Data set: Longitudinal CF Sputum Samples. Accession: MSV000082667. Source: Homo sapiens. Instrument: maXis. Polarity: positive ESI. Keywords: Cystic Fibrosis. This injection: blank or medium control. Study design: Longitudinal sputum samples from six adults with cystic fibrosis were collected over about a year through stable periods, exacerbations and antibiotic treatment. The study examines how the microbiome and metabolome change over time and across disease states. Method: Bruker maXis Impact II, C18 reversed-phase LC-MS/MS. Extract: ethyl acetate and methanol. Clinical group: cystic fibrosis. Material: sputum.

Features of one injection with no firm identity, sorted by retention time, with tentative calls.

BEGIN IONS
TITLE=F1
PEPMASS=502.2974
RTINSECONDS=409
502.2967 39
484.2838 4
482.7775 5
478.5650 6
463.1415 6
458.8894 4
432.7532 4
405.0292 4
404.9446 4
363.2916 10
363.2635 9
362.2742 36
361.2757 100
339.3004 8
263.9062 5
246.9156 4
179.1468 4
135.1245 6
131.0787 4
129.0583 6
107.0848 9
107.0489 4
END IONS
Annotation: Ion formula probably C25H44NO9+. This spectrum alone may not be enough to confirm it.
Annotated peaks: 502.2967 precursor; 363.2916 C23H39O3+; 361.2757 C23H37O3+; 107.0848 C8H11+; 107.0489 C7H7O+

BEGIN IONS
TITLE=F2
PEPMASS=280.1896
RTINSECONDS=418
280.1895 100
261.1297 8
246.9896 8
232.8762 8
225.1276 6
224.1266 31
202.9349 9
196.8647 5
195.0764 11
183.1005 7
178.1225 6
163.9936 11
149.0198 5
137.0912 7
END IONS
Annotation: The ion is C16H26NO3+. This scan alone may not settle the call.

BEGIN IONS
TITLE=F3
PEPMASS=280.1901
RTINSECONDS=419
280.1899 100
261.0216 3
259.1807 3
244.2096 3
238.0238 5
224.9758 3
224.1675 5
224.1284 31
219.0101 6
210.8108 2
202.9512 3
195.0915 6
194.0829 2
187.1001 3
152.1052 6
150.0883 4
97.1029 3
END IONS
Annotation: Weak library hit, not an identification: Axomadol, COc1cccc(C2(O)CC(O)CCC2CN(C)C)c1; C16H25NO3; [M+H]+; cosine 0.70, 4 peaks. Precursor loses C4H8 to 224.1284.
